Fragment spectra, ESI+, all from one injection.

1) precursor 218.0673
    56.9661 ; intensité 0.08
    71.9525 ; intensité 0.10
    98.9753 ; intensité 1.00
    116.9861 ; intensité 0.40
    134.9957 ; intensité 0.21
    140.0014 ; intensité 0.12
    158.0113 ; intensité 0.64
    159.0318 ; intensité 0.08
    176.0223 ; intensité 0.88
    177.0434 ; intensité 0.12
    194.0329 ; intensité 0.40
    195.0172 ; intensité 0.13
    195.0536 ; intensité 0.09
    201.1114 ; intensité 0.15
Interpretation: Likely calcium adduct ion: CaC5H14N4O3+. Estimated probability 0.59. RT 16.5 min.

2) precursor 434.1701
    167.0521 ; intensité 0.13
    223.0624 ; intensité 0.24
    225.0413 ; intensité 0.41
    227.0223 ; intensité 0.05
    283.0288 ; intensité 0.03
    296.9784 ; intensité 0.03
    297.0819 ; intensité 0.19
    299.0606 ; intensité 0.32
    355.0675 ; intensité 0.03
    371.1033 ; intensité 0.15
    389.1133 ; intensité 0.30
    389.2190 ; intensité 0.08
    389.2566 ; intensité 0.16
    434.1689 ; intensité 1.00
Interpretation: Reads as siloxane background ion. Estimated probability 0.95. RT 1.3 min.

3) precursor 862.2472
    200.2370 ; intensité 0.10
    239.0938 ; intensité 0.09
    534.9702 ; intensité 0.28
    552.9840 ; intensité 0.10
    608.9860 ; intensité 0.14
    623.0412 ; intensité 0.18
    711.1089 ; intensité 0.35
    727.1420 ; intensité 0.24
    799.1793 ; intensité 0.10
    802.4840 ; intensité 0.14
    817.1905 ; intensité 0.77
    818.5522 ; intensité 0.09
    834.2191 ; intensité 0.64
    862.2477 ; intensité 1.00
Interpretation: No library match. No confident formula. Precursor loses C2H4 to 834.2191, C2H7N to 817.1905. RT 7.6 min.

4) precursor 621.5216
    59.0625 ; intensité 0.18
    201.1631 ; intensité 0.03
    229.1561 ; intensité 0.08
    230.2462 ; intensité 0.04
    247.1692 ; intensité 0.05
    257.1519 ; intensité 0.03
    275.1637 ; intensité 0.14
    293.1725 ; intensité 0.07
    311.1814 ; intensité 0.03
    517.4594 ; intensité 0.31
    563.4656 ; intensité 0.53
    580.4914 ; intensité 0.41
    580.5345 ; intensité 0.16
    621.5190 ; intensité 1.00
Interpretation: Ion formula probably C37H69N2O5+. This ion alone may not settle the call. Estimated probability 0.83. RT 6.9 min.

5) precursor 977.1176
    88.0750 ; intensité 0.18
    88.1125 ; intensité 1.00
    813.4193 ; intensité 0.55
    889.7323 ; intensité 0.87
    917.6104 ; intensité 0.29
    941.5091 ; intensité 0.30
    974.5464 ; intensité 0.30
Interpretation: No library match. No confident formula. By mass alone: 88.1125 C5H14N+, 88.0750 C4H10NO+. RT 9.7 min.

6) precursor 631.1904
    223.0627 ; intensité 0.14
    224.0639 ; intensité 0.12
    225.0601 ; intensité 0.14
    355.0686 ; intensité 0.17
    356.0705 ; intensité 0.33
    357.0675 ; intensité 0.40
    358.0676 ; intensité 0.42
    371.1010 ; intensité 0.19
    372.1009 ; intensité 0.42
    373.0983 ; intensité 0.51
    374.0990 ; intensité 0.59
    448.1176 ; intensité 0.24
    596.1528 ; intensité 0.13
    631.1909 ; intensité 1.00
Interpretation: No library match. No confident formula. Precursor loses H2O + NH3 to 596.1528. RT 4.0 min.

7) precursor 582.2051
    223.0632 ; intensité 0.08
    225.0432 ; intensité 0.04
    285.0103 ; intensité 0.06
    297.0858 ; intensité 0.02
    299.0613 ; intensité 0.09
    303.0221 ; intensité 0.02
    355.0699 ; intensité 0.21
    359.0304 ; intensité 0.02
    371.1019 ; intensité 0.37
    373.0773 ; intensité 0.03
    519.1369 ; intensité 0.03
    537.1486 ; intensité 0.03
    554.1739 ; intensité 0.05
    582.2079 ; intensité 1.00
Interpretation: Reads as siloxane background ion. Estimated probability 0.95. RT 3.0 min.

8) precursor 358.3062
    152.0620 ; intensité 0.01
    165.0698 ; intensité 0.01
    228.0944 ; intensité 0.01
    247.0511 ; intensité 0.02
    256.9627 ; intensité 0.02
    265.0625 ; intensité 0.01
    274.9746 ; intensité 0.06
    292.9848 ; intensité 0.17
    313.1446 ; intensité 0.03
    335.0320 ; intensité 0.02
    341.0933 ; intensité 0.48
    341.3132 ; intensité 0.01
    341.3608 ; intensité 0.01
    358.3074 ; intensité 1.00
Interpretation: The ion is C22H41NNaO+. This ion alone may not settle the call. RT 4.1 min.

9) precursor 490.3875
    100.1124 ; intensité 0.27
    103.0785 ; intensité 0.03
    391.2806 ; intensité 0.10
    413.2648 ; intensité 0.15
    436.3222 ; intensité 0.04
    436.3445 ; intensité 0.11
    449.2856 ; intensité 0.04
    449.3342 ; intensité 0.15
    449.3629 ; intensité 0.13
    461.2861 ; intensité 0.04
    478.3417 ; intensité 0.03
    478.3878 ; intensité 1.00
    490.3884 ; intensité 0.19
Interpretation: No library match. Candidate ion formulas, none certain: C30H52NO4+ (48% of fragment height). The first would be C30H51NO4 as [M+H]+. By mass alone: 100.1124 C6H14N+. RT 6.5 min.

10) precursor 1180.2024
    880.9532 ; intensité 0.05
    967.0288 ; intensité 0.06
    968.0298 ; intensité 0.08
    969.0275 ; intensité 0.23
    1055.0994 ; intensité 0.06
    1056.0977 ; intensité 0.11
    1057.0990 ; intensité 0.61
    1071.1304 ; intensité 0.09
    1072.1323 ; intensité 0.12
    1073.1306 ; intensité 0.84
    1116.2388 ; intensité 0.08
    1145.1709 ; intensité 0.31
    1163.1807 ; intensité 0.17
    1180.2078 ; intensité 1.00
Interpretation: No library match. No confident formula. Precursor loses NH3 to 1163.1807, H2O + NH3 to 1145.1709. RT 8.9 min.

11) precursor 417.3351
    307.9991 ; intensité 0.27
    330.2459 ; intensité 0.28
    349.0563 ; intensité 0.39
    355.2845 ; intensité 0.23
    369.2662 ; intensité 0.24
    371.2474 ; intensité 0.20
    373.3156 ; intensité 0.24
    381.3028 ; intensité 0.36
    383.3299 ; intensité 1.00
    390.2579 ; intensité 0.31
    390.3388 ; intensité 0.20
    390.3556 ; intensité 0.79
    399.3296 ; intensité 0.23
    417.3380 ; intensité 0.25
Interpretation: C27H45O3+; most likely C27H44O3 as [M+H]+. No structure assigned. RT 3.2 min.

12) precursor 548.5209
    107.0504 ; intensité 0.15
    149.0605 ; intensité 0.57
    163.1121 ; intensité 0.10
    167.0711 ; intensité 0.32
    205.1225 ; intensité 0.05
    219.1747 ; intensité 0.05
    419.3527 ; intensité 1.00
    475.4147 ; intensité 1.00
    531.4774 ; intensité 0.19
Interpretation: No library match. No confident formula. By mass alone: 167.0711 C9H11O3+, 163.1121 C11H15O+. RT 8.2 min.

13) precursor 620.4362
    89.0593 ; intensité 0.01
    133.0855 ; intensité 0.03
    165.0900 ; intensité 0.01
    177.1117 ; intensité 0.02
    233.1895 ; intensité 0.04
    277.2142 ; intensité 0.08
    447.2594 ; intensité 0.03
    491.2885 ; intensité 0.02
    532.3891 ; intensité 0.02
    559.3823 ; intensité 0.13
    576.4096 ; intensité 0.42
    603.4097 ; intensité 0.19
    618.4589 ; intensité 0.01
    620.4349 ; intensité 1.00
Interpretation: Ion formula probably C32H62NO10+. Estimated probability 0.76. RT 1.1 min.

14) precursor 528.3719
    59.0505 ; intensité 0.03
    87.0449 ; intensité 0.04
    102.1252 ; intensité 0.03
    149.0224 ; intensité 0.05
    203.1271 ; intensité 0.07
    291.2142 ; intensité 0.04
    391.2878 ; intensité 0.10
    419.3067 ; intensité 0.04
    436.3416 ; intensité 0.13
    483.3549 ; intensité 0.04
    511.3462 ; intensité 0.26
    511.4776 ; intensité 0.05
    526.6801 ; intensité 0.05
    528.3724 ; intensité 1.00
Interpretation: Ion formula probably C29H54NO5S+. Estimated probability 0.61. RT 10.9 min.

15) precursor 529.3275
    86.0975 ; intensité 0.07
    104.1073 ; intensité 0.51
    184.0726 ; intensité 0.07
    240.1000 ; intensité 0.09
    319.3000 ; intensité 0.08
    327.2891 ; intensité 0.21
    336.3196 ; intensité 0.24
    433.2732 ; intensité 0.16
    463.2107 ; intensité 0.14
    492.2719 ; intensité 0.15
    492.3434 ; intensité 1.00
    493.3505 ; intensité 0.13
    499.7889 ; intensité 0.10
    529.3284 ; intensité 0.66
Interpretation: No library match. No confident formula. Precursor loses HCl to 493.3505. By mass alone: 104.1073 C5H14NO+. Often a marker: 104.1073 (choline); isomers are possible. RT 2.0 min.

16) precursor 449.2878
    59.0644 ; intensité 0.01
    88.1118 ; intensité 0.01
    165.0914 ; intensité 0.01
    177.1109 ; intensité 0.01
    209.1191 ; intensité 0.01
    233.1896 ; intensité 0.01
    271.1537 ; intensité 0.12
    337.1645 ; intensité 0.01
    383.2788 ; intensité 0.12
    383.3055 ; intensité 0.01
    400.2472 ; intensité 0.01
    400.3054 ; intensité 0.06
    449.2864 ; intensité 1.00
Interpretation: [M+Na]+ of C24H42O6, probably CC(C)(C)CC(C)(C)c1ccc(OCCOCCOCCOCCOCCO)cc1. Likely class: Benzene and substituted derivatives. This ion alone may not settle the call. Estimated probability 0.72. RT 1.2 min.

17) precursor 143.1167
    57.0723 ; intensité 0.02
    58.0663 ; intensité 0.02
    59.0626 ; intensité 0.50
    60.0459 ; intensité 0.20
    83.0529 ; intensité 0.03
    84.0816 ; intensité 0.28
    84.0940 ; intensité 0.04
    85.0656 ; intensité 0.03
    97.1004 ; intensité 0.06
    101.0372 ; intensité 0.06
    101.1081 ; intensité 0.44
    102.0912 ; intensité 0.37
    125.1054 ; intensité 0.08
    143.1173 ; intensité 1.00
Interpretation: The ion is C7H15N2O+. Estimated probability 0.97. RT 10.8 min.

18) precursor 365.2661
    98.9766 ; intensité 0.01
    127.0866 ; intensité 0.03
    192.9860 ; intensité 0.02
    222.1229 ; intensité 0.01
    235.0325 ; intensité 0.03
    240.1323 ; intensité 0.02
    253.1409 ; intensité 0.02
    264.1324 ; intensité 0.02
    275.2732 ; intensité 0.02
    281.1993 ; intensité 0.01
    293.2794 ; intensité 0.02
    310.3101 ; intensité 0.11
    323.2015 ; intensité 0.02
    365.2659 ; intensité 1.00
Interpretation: Ion formula probably C20H38NaO4+. This ion alone may not settle the call. RT 3.7 min.

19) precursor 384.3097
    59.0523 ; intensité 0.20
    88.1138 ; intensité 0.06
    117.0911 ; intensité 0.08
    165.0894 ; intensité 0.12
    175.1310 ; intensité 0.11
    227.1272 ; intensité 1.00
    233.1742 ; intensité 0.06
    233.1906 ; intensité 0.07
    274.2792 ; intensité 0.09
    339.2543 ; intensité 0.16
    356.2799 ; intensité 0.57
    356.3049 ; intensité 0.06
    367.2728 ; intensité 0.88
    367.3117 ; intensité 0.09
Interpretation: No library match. Candidate ion formulas, none certain: C22H42NO4+ (50% of fragment height). The first would be C22H41NO4 as [M+H]+. Precursor loses C2H4 to 356.2799. RT 1.3 min.

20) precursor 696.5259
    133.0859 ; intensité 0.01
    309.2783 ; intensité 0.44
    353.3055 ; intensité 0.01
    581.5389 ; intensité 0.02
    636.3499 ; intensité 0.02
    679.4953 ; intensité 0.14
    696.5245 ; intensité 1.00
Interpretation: [M+NH4]+ of C36H70O11; a weak lead is CCCCCCCCC=CCCCCCCCC(=O)OCCOCCOCCOCCOCCOCCOCCOCCOCCO or something close to it. Likely class: Fatty Acyls. Estimated probability 0.59. RT 2.9 min.
Ranked candidates for C36H70O11 [M+NH4]+: CCCCCCCCC=CCCCCCCCC(=O)OCCOCCOCCOCCOCCOCCOCCOCCOCCO: 0.59 | something else: 0.41

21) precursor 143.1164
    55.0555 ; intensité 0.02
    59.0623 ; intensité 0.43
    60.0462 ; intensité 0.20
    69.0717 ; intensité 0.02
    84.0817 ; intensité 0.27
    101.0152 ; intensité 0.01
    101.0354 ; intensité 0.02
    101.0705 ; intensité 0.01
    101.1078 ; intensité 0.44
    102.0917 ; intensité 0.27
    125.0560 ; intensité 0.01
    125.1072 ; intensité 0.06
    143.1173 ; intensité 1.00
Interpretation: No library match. No confident formula. By mass alone: 125.1072 C7H13N2+, 102.0917 C5H12NO+, 101.1078 C5H13N2+. RT 10.4 min.

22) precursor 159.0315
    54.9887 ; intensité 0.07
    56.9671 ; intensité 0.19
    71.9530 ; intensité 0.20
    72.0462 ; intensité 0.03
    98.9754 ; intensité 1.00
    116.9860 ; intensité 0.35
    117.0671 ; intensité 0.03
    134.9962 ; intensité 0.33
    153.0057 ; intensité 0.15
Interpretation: Reads as inorganic or metal-containing ion. Estimated probability 0.80. RT 11.4 min.

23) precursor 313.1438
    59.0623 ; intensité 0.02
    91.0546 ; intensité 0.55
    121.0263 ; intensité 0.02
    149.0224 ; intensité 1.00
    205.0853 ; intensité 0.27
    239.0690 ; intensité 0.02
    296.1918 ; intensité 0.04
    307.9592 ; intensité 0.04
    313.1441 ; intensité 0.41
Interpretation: Likely Benzyl butyl phthalate, CCCCOC(=O)c1ccccc1C(=O)OCc1ccccc1 or a close isomer (C19H20O4, [M+H]+). Estimated probability 0.81. RT 6.7 min.
Ranked candidates for C19H20O4 [M+H]+: Benzyl butyl phthalate, CCCCOC(=O)c1ccccc1C(=O)OCc1ccccc1: 0.45 | something else: 0.55

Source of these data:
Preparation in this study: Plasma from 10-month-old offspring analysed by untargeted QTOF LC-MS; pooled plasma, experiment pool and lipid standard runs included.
Run details: material: lipid standards; run type: standard
Project: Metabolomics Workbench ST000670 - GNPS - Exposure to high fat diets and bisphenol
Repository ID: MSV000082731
